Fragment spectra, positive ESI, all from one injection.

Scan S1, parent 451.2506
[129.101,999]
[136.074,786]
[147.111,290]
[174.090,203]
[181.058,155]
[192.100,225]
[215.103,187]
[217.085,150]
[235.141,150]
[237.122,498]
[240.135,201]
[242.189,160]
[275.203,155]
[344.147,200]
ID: Formula: undetermined. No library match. Observed at 179 s.

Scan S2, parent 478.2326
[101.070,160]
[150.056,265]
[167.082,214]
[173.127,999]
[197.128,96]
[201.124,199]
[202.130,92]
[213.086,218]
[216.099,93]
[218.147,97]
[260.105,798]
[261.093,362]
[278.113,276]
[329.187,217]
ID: Low-mass fragments fit 101.070 C4H9N2O+. Formula: undetermined. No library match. Observed at 182 s.

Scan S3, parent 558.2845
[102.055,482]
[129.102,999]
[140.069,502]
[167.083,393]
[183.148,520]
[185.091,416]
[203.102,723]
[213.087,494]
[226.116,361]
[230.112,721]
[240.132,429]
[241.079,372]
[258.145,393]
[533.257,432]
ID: Low-mass fragments fit 102.055 C4H8NO2+. Formula: undetermined. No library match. Observed at 182 s.

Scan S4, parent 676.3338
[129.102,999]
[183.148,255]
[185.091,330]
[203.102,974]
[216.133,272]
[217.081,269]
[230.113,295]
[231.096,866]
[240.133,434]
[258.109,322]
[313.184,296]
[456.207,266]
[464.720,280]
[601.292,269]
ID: Formula: undetermined. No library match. Observed at 184 s.

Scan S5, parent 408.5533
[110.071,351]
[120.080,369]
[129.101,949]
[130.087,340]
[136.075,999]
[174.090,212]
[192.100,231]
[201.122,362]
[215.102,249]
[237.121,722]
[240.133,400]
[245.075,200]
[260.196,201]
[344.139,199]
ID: Low-mass fragments fit 130.087 C6H12NO2+, 120.080 C8H10N+. Formula: undetermined. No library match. Observed at 193 s.

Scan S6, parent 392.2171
[102.056,263]
[120.079,176]
[127.089,179]
[129.101,304]
[136.075,745] = C8H10NO+
[175.115,288]
[183.152,242]
[187.105,183]
[209.093,183] = C13H11N3+•
[213.079,170] = C13H11NO2+•
[229.151,999]
[230.156,210]
[233.127,235] = C13H17N2O2+ (C7H13NO3 lost)
[244.163,224] = C11H22N3O3+ (C9H8O2 lost)
ID: Tentative composition C20H30N3O5+. (p = 0.54). Observed at 194 s.
Ranked candidates for C20H29N3O5 [M+H]+: Tyr-Pro-Ile, CCC(C)C(NC(=O)C1CCCN1C(=O)C(N)Cc1ccc(O)cc1)C(=O)O: 21% | Tyr-Pro-Leu, CC(C)CC(NC(=O)C1CCCN1C(=O)C(N)Cc1ccc(O)cc1)C(=O)O: 7% | something else: 72%

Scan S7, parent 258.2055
[95.087,35]
[110.068,47]
[112.115,43]
[120.080,42] = C8H10N+ (C6H18O3 lost)
[137.041,29]
[166.124,37]
[174.077,34]
[204.110,27]
[207.110,31]
[222.184,399] = C14H24NO+ (2 H2O lost)
[223.189,88]
[240.194,999] = C14H26NO2+ (H2O lost)
[241.198,95]
[258.204,402] = C14H28NO3+ precursor
ID: Likely formula C14H27NO3 ([M+H]+, ion C14H28NO3+). (p = 0.87). Observed at 197 s.
Ranked candidates for C14H27NO3 [M+H]+: CC1NC(CCCCCCCC(=O)O)CCC1O: 12% | something else: 88%

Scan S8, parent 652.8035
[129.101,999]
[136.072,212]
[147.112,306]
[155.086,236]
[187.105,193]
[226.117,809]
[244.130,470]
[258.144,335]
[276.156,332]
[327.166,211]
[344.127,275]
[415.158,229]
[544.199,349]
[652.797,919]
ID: Low-mass fragments fit 155.086 C12H11+, 147.112 C6H15N2O2+. Formula: undetermined. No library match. Observed at 198 s.

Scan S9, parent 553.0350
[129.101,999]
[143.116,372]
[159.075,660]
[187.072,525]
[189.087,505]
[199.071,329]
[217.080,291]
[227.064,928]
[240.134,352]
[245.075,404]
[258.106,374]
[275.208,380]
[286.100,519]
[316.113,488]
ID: Low-mass fragments fit 159.075 C6H11N2O3+. Formula: undetermined. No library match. Observed at 200 s.

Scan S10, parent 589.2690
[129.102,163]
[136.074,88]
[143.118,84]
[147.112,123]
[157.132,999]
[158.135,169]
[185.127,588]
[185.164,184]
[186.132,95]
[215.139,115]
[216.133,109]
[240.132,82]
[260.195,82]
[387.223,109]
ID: Low-mass fragments fit 147.112 C6H15N2O2+, 143.118 C7H15N2O+. Formula: undetermined. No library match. Observed at 201 s.

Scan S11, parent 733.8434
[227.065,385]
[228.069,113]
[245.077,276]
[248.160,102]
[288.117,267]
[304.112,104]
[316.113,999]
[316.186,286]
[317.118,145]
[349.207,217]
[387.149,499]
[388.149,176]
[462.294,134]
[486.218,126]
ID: Formula: undetermined. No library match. Observed at 203 s.

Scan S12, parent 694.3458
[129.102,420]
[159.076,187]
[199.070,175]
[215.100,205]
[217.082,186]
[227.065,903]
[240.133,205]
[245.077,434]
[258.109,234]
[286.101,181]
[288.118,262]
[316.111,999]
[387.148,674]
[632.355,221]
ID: Low-mass fragments fit 159.076 C6H11N2O3+. Formula: undetermined. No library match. Observed at 212 s.

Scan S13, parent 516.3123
[110.069,146]
[115.085,159] = C5H11N2O+
[141.105,155]
[158.089,180]
[171.110,129]
[197.130,157]
[201.123,176] = C9H17N2O3+
[225.124,164] = C11H17N2O3+
[253.165,163]
[257.161,327] = C11H21N4O3+
[399.227,150] = C21H29N5O3+•
[417.244,735] = C17H33N6O6+ (C5H9NO lost)
[418.245,169]
[516.312,999] = C22H42N7O7+ precursor
ID: Likely formula C22H41N7O7 ([M+H]+, ion C22H42N7O7+). This scan alone may not settle the call. (p = 0.80). Observed at 213 s.

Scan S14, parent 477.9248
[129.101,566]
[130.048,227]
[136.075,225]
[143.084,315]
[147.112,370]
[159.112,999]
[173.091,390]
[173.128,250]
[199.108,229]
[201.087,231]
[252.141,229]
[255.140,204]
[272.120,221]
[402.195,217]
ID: Low-mass fragments fit 147.112 C6H15N2O2+. Formula: undetermined. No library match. Observed at 216 s.

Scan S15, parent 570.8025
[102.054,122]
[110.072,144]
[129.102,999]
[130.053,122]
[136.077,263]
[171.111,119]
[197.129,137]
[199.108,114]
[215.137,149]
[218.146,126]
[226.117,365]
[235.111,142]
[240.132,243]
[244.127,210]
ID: Low-mass fragments fit 102.054 C4H8NO2+. Formula: undetermined. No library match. Observed at 219 s.

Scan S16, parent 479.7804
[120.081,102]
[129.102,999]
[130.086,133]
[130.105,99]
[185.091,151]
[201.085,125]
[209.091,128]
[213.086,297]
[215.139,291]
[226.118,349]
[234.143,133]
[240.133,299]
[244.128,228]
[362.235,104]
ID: Low-mass fragments fit 120.081 C8H10N+. Formula: undetermined. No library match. Observed at 221 s.

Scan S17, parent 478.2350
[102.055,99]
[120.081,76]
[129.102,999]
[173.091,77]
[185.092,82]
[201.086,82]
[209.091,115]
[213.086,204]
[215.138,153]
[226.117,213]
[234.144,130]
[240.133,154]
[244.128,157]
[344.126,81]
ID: Low-mass fragments fit 173.091 C7H13N2O3+, 120.081 C8H10N+, 102.055 C4H8NO2+. Formula: undetermined. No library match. Observed at 222 s.

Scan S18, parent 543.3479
[110.072,319] = C5H8N3+
[129.101,382]
[130.049,385] = C5H8NO3+
[143.115,220]
[147.075,999] = C5H11N2O3+
[159.091,202] = C10H11N2+
[171.112,172] = C8H15N2O2+
[199.179,724]
[213.086,211] = C9H13N2O4+
[227.176,314] = C12H23N2O2+
[244.163,269]
[284.196,782] = C14H26N3O3+
[341.215,233]
[369.284,189]
ID: Tentative composition C25H47N6O7+. (p = 0.55). Observed at 227 s.
Ranked candidates for C25H46N6O7 [M+H]+: CCC(C)C(NC(=O)C(C)NC(=O)C(NC(=O)C(N)CC(C)C)C(C)C)C(=O)NC(CCC(N)=O)C(=O)O: 5% | CC(C)CC(N)C(=O)NC(CC(C)C)C(=O)NCC(=O)NC(CC(C)C)C(=O)NC(CCC(N)=O)C(=O)O (in silico): 4% | CCC(C)C(N)C(=O)NC(CC(C)C)C(=O)NCC(=O)NC(CC(C)C)C(=O)NC(CCC(N)=O)C(=O)O (in silico): 3% | something else: 88%

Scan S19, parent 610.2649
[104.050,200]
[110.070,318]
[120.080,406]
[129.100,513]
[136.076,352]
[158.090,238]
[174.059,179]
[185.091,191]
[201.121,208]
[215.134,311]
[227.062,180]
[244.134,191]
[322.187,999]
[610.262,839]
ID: Low-mass fragments fit 136.076 C8H10NO+, 120.080 C8H10N+, 110.070 C5H8N3+, 104.050 C7H6N+. Formula: undetermined. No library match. Observed at 228 s.

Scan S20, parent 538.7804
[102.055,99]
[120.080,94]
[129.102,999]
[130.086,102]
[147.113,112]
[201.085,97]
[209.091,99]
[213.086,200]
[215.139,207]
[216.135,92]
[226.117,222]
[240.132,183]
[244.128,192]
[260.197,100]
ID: Low-mass fragments fit 120.080 C8H10N+, 102.055 C4H8NO2+. Formula: undetermined. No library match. Observed at 228 s.

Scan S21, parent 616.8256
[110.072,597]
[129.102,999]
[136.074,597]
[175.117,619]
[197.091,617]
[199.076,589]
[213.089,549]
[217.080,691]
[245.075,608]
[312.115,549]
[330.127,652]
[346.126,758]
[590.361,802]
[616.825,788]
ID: Formula: undetermined. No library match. Observed at 229 s.

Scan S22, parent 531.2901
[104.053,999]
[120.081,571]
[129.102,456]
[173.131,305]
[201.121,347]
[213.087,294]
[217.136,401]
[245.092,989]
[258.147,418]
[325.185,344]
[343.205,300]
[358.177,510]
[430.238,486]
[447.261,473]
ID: Low-mass fragments fit 120.081 C8H10N+. Formula: undetermined. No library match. Observed at 236 s.

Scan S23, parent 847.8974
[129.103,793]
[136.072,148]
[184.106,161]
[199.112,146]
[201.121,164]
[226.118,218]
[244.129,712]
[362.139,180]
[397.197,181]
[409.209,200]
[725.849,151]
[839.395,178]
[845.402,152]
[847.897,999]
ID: Formula: undetermined. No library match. Observed at 236 s.

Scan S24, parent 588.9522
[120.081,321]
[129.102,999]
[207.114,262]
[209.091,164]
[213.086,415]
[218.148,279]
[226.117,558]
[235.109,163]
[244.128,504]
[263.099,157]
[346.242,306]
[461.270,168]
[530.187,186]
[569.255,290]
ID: Low-mass fragments fit 120.081 C8H10N+. Formula: undetermined. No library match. Observed at 237 s.

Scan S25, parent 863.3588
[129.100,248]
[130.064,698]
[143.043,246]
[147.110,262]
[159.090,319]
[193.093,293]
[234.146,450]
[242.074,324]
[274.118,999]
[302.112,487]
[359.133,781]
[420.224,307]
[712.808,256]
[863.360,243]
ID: Low-mass fragments fit 130.064 C9H8N+. Formula: undetermined. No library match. Observed at 238 s.

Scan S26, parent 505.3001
[110.071,32]
[120.081,25]
[129.101,26]
[136.075,378] = C8H10NO+
[137.078,45]
[183.149,59] = C10H19N2O+
[229.154,999] = C11H21N2O3+
[230.157,177]
[231.157,37]
[249.158,136] = C14H21N2O2+
[250.160,44]
[277.154,42] = C15H21N2O3+
[392.217,32]
ID: [M+H]+ of C26H40N4O6; a weak lead is CCC(C)C(NC(=O)C1CCCN1C(=O)C(NC(=O)C(N)Cc1ccc(O)cc1)C(C)CC)C(=O)O or something close to it. (p = 0.53). Observed at 246 s.
Ranked candidates for C26H40N4O6 [M+H]+: CCC(C)C(NC(=O)C1CCCN1C(=O)C(NC(=O)C(N)Cc1ccc(O)cc1)C(C)CC)C(=O)O: 38% | CCC(C)C(NC(=O)C1CCCN1C(=O)C(CC(C)C)NC(=O)C(N)Cc1ccc(O)cc1)C(=O)O (in silico): 3% | CCC(C)C(NC(=O)C(N)Cc1ccc(O)cc1)C(=O)N1CCCC1C(=O)NC(CC(C)C)C(=O)O (in silico): 3% | something else: 56%

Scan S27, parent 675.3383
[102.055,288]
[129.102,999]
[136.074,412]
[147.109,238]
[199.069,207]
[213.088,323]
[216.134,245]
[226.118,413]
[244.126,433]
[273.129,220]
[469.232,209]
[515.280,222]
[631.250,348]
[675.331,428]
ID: Low-mass fragments fit 102.055 C4H8NO2+. Formula: undetermined. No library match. Observed at 250 s.

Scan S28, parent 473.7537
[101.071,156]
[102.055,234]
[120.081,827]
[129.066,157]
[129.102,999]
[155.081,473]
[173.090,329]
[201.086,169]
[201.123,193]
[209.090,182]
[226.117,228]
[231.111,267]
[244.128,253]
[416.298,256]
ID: Low-mass fragments fit 120.081 C8H10N+, 102.055 C4H8NO2+, 101.071 C4H9N2O+. Formula: undetermined. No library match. Observed at 254 s.

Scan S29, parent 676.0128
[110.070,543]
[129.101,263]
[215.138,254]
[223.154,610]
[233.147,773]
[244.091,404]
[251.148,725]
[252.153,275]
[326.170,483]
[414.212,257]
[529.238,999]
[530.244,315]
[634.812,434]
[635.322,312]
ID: Low-mass fragments fit 110.070 C5H8N3+. Formula: undetermined. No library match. Observed at 255 s.

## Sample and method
Sample origin: Mus musculus
Instrument: maXis
Study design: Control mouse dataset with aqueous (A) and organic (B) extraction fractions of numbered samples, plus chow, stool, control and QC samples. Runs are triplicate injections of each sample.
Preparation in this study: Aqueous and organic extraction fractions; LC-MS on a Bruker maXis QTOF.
Extract: aqueous
Dataset: Mouse dataset
Repository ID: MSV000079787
